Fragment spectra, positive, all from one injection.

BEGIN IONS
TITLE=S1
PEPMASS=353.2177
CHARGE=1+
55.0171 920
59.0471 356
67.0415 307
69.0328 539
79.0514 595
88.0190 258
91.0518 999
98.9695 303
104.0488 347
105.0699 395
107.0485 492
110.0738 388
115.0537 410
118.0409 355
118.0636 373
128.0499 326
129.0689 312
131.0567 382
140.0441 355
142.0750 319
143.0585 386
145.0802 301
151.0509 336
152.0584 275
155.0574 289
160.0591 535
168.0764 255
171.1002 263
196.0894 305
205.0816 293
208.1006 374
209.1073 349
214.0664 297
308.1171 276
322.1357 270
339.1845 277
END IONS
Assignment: Fragments with one fitting formula: 128.0499 C9H6N+, 105.0699 C8H9+, 55.0171 C3H3O+. Elutes at 1.7 min.

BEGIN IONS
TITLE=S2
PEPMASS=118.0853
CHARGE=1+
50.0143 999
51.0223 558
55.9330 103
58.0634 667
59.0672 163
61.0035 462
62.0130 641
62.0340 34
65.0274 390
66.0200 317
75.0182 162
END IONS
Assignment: Mass differences fit C2H4O2 to 58.0634. Composition C5H12NO2+; not identified further. A better scan would help confirm this. Elutes at 1.7 min.

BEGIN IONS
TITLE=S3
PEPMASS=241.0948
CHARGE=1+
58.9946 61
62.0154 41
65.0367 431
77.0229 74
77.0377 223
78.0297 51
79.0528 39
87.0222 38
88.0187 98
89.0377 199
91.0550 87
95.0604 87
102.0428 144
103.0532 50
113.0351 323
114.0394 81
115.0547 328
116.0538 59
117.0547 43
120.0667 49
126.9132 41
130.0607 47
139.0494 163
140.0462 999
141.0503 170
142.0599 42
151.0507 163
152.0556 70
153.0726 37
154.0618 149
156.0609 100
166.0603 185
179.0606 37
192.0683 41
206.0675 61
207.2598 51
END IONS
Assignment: Tentative composition C14H13N2O2+. A better scan would help confirm this. Much of the strong signal is not assigned to this ion. Elutes at 1.7 min.

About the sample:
Sample origin: Antarctic bacteria
MS platform: Agilent QTOF
Sample: medium: IMA
Study: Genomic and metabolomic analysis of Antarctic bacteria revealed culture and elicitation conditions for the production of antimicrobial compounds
